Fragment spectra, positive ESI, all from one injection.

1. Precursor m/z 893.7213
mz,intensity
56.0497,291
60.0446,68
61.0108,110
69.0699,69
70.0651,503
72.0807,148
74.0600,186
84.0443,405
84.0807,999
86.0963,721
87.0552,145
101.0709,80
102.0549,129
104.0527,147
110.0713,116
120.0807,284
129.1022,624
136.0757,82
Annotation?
Small ions: 110.0713 C5H8N3+, 102.0549 C4H8NO2+, 101.0709 C4H9N2O+, 87.0552 C3H7N2O+, 86.0963 C5H12N+, 84.0807 C5H10N+, 84.0443 C4H6NO+, 74.0600 C3H8NO+, 72.0807 C4H10N+, 70.0651 C4H8N+, 69.0699 C5H9+, 60.0446 C2H6NO+, 56.0497 C3H6N+. No formula scored well. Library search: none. Elutes at 4.7 min.

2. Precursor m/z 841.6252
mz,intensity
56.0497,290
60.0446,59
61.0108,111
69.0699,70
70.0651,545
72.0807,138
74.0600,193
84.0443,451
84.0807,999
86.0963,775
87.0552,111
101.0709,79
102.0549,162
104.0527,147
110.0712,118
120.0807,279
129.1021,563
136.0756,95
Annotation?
Small ions: 110.0712 C5H8N3+, 102.0549 C4H8NO2+, 101.0709 C4H9N2O+, 87.0552 C3H7N2O+, 86.0963 C5H12N+, 84.0807 C5H10N+, 84.0443 C4H6NO+, 74.0600 C3H8NO+, 72.0807 C4H10N+, 70.0651 C4H8N+, 69.0699 C5H9+, 60.0446 C2H6NO+, 56.0497 C3H6N+. No formula scored well. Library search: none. Elutes at 4.7 min.

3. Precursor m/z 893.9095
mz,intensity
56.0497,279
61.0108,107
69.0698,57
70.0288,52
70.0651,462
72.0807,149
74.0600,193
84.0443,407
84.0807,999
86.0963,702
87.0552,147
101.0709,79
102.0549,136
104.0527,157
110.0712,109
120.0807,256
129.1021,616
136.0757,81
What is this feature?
Small ions: 110.0712 C5H8N3+, 102.0549 C4H8NO2+, 101.0709 C4H9N2O+, 87.0552 C3H7N2O+, 86.0963 C5H12N+, 84.0807 C5H10N+, 84.0443 C4H6NO+, 74.0600 C3H8NO+, 72.0807 C4H10N+, 70.0651 C4H8N+, 70.0288 C3H4NO+, 69.0698 C5H9+, 56.0497 C3H6N+. No formula scored well. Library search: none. Elutes at 4.7 min.

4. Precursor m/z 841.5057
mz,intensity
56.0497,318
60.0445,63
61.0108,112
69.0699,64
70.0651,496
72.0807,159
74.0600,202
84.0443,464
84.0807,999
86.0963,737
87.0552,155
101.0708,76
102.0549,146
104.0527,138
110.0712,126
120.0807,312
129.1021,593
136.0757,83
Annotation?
Ion formula probably C43H73N2O14+. This ion alone may not settle the call. Estimated probability 0.55. Elutes at 4.7 min.
Peak formulas, by exact mass: 102.0549 C4H8NO2+; 101.0708 C4H9N2O+; 87.0552 C3H7N2O+; 86.0963 C5H12N+; 84.0807 C5H10N+; 84.0443 C4H6NO+; 74.0600 C3H8NO+; 72.0807 C4H10N+; 70.0651 C4H8N+; 69.0699 C5H9+; 60.0445 C2H6NO+; 56.0497 C3H6N+

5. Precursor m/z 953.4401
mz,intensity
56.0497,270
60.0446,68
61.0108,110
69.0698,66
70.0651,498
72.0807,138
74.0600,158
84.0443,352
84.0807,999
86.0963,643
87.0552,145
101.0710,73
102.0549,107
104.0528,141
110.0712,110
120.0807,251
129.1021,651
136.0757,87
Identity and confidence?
Small ions: 110.0712 C5H8N3+, 102.0549 C4H8NO2+, 101.0710 C4H9N2O+, 87.0552 C3H7N2O+, 86.0963 C5H12N+, 84.0807 C5H10N+, 84.0443 C4H6NO+, 74.0600 C3H8NO+, 72.0807 C4H10N+, 70.0651 C4H8N+, 69.0698 C5H9+, 60.0446 C2H6NO+, 56.0497 C3H6N+. No formula scored well. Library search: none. Elutes at 4.7 min.

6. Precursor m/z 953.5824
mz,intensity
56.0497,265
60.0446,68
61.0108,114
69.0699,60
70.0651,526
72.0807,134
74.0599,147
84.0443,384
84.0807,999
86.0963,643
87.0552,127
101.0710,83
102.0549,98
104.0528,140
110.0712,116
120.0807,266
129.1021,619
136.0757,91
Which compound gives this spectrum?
Small ions: 110.0712 C5H8N3+, 102.0549 C4H8NO2+, 101.0710 C4H9N2O+, 87.0552 C3H7N2O+, 86.0963 C5H12N+, 84.0807 C5H10N+, 84.0443 C4H6NO+, 74.0599 C3H8NO+, 72.0807 C4H10N+, 70.0651 C4H8N+, 69.0699 C5H9+, 60.0446 C2H6NO+, 56.0497 C3H6N+. No formula scored well. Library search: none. Elutes at 4.8 min.

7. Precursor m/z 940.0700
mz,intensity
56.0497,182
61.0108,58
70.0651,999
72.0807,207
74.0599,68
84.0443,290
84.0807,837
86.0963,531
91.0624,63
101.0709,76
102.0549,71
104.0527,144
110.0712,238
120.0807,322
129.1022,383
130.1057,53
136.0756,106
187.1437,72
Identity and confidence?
Small ions: 110.0712 C5H8N3+, 102.0549 C4H8NO2+, 101.0709 C4H9N2O+, 86.0963 C5H12N+, 84.0807 C5H10N+, 84.0443 C4H6NO+, 74.0599 C3H8NO+, 72.0807 C4H10N+, 70.0651 C4H8N+, 56.0497 C3H6N+. No formula scored well. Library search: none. Elutes at 4.8 min.

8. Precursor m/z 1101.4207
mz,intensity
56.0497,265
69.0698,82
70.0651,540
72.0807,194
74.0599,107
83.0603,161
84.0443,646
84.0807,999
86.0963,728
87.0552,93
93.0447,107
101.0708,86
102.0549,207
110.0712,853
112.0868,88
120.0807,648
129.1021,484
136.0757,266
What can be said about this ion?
Small ions: 112.0868 C5H10N3+, 110.0712 C5H8N3+, 102.0549 C4H8NO2+, 101.0708 C4H9N2O+, 93.0447 C5H5N2+, 87.0552 C3H7N2O+, 86.0963 C5H12N+, 84.0807 C5H10N+, 84.0443 C4H6NO+, 83.0603 C4H7N2+, 74.0599 C3H8NO+, 72.0807 C4H10N+, 70.0651 C4H8N+, 69.0698 C5H9+, 56.0497 C3H6N+. No formula scored well. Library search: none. Elutes at 4.8 min.

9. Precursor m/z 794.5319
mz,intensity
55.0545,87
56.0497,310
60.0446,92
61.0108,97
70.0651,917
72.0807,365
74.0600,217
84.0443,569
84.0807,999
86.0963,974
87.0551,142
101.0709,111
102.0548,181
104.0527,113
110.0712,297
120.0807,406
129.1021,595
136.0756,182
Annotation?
Small ions: 110.0712 C5H8N3+, 102.0548 C4H8NO2+, 101.0709 C4H9N2O+, 87.0551 C3H7N2O+, 86.0963 C5H12N+, 84.0807 C5H10N+, 84.0443 C4H6NO+, 74.0600 C3H8NO+, 72.0807 C4H10N+, 70.0651 C4H8N+, 60.0446 C2H6NO+, 56.0497 C3H6N+, 55.0545 C4H7+. No formula scored well. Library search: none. Elutes at 4.8 min.

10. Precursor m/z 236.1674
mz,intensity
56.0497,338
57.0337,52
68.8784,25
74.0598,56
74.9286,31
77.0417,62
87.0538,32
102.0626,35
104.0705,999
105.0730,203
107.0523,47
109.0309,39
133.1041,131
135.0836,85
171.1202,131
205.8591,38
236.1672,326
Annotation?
Ranked ion formulas (unconfirmed): C11H26NO2S+ 0.82. The first would be C11H25NO2S as [M+H]+. If C11H26NO2S+: main product ions: 171.1202 C10H19S+, 135.0836 C6H15OS+, 133.1041 C7H17S+, 107.0523 C4H11OS+, 104.0705 C4H10NO2+, 77.0417 C3H9S+, 74.0598 C3H8NO+, 57.0337 C3H5O+, 56.0497 C3H6N+. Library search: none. Elutes at 4.8 min.

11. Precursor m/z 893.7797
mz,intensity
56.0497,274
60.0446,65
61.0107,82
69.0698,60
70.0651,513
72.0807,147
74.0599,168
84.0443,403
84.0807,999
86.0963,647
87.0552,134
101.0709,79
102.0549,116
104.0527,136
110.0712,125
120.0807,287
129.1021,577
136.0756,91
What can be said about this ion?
Small ions: 110.0712 C5H8N3+, 102.0549 C4H8NO2+, 101.0709 C4H9N2O+, 87.0552 C3H7N2O+, 86.0963 C5H12N+, 84.0807 C5H10N+, 84.0443 C4H6NO+, 74.0599 C3H8NO+, 72.0807 C4H10N+, 70.0651 C4H8N+, 69.0698 C5H9+, 60.0446 C2H6NO+, 56.0497 C3H6N+. No formula scored well. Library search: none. Elutes at 4.8 min.

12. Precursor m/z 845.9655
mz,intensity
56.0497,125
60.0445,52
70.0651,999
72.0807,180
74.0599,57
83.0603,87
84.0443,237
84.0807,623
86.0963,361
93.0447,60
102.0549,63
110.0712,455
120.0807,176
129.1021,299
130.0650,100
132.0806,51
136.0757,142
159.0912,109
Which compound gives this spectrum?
Small ions: 159.0912 C10H11N2+, 132.0806 C9H10N+, 130.0650 C9H8N+, 110.0712 C5H8N3+, 102.0549 C4H8NO2+, 93.0447 C5H5N2+, 86.0963 C5H12N+, 84.0807 C5H10N+, 84.0443 C4H6NO+, 83.0603 C4H7N2+, 74.0599 C3H8NO+, 72.0807 C4H10N+, 70.0651 C4H8N+, 60.0445 C2H6NO+, 56.0497 C3H6N+. No formula scored well. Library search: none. Elutes at 4.8 min.

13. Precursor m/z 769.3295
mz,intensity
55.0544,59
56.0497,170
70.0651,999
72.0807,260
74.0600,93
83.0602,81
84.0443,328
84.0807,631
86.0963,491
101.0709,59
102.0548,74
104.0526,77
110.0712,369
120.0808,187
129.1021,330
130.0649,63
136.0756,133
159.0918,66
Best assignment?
Small ions: 159.0918 C10H11N2+, 130.0649 C9H8N+, 110.0712 C5H8N3+, 102.0548 C4H8NO2+, 101.0709 C4H9N2O+, 86.0963 C5H12N+, 84.0807 C5H10N+, 84.0443 C4H6NO+, 83.0602 C4H7N2+, 74.0600 C3H8NO+, 72.0807 C4H10N+, 70.0651 C4H8N+, 56.0497 C3H6N+, 55.0544 C4H7+. No formula scored well. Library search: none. Elutes at 4.8 min.

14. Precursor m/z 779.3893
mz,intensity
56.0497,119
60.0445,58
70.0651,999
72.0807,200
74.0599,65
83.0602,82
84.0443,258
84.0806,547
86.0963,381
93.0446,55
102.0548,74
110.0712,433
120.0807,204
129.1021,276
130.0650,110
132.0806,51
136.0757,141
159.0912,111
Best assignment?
Small ions: 159.0912 C10H11N2+, 132.0806 C9H10N+, 130.0650 C9H8N+, 110.0712 C5H8N3+, 102.0548 C4H8NO2+, 93.0446 C5H5N2+, 86.0963 C5H12N+, 84.0806 C5H10N+, 84.0443 C4H6NO+, 83.0602 C4H7N2+, 74.0599 C3H8NO+, 72.0807 C4H10N+, 70.0651 C4H8N+, 60.0445 C2H6NO+, 56.0497 C3H6N+. No formula scored well. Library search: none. Elutes at 4.8 min.

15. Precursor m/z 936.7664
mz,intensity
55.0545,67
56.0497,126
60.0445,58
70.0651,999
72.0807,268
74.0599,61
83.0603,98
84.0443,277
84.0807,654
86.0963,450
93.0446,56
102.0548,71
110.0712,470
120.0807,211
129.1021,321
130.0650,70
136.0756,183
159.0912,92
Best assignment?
Small ions: 159.0912 C10H11N2+, 130.0650 C9H8N+, 110.0712 C5H8N3+, 102.0548 C4H8NO2+, 93.0446 C5H5N2+, 86.0963 C5H12N+, 84.0807 C5H10N+, 84.0443 C4H6NO+, 83.0603 C4H7N2+, 74.0599 C3H8NO+, 72.0807 C4H10N+, 70.0651 C4H8N+, 60.0445 C2H6NO+, 56.0497 C3H6N+, 55.0545 C4H7+. No formula scored well. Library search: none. Elutes at 4.8 min.

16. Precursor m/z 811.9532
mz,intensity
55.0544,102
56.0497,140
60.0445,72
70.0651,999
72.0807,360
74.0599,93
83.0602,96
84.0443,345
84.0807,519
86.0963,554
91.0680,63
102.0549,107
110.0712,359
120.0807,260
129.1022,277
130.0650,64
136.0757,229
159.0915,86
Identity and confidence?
Small ions: 159.0915 C10H11N2+, 130.0650 C9H8N+, 110.0712 C5H8N3+, 102.0549 C4H8NO2+, 86.0963 C5H12N+, 84.0807 C5H10N+, 84.0443 C4H6NO+, 83.0602 C4H7N2+, 74.0599 C3H8NO+, 72.0807 C4H10N+, 70.0651 C4H8N+, 60.0445 C2H6NO+, 56.0497 C3H6N+, 55.0544 C4H7+. No formula scored well. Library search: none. Elutes at 4.8 min.

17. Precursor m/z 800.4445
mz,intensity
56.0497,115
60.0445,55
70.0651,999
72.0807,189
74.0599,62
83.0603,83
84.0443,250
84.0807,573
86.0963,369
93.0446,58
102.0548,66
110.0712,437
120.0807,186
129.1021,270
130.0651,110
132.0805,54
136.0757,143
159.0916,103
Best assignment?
Small ions: 159.0916 C10H11N2+, 132.0805 C9H10N+, 130.0651 C9H8N+, 110.0712 C5H8N3+, 102.0548 C4H8NO2+, 93.0446 C5H5N2+, 86.0963 C5H12N+, 84.0807 C5H10N+, 84.0443 C4H6NO+, 83.0603 C4H7N2+, 74.0599 C3H8NO+, 72.0807 C4H10N+, 70.0651 C4H8N+, 60.0445 C2H6NO+, 56.0497 C3H6N+. No formula scored well. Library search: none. Elutes at 4.8 min.

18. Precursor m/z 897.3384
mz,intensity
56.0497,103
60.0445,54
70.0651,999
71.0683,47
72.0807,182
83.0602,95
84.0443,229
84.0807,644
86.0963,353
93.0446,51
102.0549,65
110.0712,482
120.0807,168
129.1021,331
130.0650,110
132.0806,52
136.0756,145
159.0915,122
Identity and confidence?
Ion formula probably C44H54KN6O12+. This ion alone may not settle the call. Estimated probability 0.69. Elutes at 4.8 min.
Peak formulas, by exact mass: 159.0915 C10H11N2+; 132.0806 C9H10N+; 130.0650 C9H8N+; 110.0712 C5H8N3+; 102.0549 C4H8NO2+; 93.0446 C5H5N2+; 86.0963 C5H12N+; 84.0807 C5H10N+; 84.0443 C4H6NO+; 83.0602 C4H7N2+; 72.0807 C4H10N+; 70.0651 C4H8N+; 60.0445 C2H6NO+; 56.0497 C3H6N+

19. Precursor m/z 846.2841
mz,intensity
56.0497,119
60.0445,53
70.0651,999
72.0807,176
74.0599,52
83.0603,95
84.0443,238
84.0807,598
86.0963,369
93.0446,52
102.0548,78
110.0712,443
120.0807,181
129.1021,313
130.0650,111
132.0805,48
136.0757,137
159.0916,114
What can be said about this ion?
Small ions: 159.0916 C10H11N2+, 130.0650 C9H8N+, 110.0712 C5H8N3+, 102.0548 C4H8NO2+, 93.0446 C5H5N2+, 86.0963 C5H12N+, 84.0807 C5H10N+, 84.0443 C4H6NO+, 83.0603 C4H7N2+, 74.0599 C3H8NO+, 72.0807 C4H10N+, 70.0651 C4H8N+, 60.0445 C2H6NO+, 56.0497 C3H6N+. No formula scored well. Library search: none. Elutes at 4.8 min.

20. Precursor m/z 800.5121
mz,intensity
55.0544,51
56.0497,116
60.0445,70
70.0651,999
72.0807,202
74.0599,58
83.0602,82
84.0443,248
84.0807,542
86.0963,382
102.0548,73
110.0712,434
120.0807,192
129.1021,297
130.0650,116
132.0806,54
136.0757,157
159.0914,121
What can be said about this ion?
Small ions: 159.0914 C10H11N2+, 132.0806 C9H10N+, 130.0650 C9H8N+, 110.0712 C5H8N3+, 102.0548 C4H8NO2+, 86.0963 C5H12N+, 84.0807 C5H10N+, 84.0443 C4H6NO+, 83.0602 C4H7N2+, 74.0599 C3H8NO+, 72.0807 C4H10N+, 70.0651 C4H8N+, 60.0445 C2H6NO+, 56.0497 C3H6N+, 55.0544 C4H7+. No formula scored well. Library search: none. Elutes at 4.8 min.

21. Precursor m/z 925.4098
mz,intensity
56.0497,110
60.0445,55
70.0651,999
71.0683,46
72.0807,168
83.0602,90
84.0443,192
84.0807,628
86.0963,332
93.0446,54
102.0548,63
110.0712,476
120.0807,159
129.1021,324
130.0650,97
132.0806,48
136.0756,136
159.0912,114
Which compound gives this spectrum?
Small ions: 159.0912 C10H11N2+, 130.0650 C9H8N+, 110.0712 C5H8N3+, 102.0548 C4H8NO2+, 93.0446 C5H5N2+, 86.0963 C5H12N+, 84.0807 C5H10N+, 84.0443 C4H6NO+, 83.0602 C4H7N2+, 72.0807 C4H10N+, 70.0651 C4H8N+, 60.0445 C2H6NO+, 56.0497 C3H6N+. No formula scored well. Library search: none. Elutes at 4.8 min.

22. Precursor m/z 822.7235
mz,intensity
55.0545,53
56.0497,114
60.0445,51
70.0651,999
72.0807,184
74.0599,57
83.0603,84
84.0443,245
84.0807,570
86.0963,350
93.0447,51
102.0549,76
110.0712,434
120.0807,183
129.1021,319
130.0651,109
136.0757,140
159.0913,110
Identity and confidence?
Small ions: 159.0913 C10H11N2+, 130.0651 C9H8N+, 110.0712 C5H8N3+, 102.0549 C4H8NO2+, 93.0447 C5H5N2+, 86.0963 C5H12N+, 84.0807 C5H10N+, 84.0443 C4H6NO+, 83.0603 C4H7N2+, 74.0599 C3H8NO+, 72.0807 C4H10N+, 70.0651 C4H8N+, 60.0445 C2H6NO+, 56.0497 C3H6N+, 55.0545 C4H7+. No formula scored well. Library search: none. Elutes at 4.8 min.

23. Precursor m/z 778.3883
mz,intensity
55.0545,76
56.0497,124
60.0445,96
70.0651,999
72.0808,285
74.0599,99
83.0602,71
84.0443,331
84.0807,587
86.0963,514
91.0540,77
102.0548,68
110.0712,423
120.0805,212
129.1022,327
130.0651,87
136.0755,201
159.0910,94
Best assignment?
Small ions: 159.0910 C10H11N2+, 130.0651 C9H8N+, 110.0712 C5H8N3+, 102.0548 C4H8NO2+, 91.0540 C7H7+, 86.0963 C5H12N+, 84.0807 C5H10N+, 84.0443 C4H6NO+, 83.0602 C4H7N2+, 74.0599 C3H8NO+, 72.0808 C4H10N+, 70.0651 C4H8N+, 60.0445 C2H6NO+, 56.0497 C3H6N+, 55.0545 C4H7+. No formula scored well. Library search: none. Elutes at 4.8 min.

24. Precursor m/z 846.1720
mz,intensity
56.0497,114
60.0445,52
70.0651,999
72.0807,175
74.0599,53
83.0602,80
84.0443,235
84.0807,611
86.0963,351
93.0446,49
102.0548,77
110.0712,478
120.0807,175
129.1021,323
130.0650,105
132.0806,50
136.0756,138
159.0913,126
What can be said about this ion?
Small ions: 159.0913 C10H11N2+, 132.0806 C9H10N+, 130.0650 C9H8N+, 110.0712 C5H8N3+, 102.0548 C4H8NO2+, 86.0963 C5H12N+, 84.0807 C5H10N+, 84.0443 C4H6NO+, 83.0602 C4H7N2+, 74.0599 C3H8NO+, 72.0807 C4H10N+, 70.0651 C4H8N+, 60.0445 C2H6NO+, 56.0497 C3H6N+. No formula scored well. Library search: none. Elutes at 4.8 min.

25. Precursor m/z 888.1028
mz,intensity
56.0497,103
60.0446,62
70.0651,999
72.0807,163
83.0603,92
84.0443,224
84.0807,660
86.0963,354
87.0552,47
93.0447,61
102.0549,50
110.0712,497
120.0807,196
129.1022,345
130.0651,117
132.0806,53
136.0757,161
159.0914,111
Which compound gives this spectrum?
Small ions: 159.0914 C10H11N2+, 132.0806 C9H10N+, 130.0651 C9H8N+, 110.0712 C5H8N3+, 102.0549 C4H8NO2+, 93.0447 C5H5N2+, 86.0963 C5H12N+, 84.0807 C5H10N+, 84.0443 C4H6NO+, 83.0603 C4H7N2+, 72.0807 C4H10N+, 70.0651 C4H8N+, 60.0446 C2H6NO+, 56.0497 C3H6N+. No formula scored well. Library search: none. Elutes at 4.8 min.

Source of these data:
Organism: Mus musculus
Mass spectrometer: Q Exactive
Run details: extract: 70% methanol; material: liver
Study: BAAT knockout mouse metabolome
Tags: Mouse, bile acid, BAAT
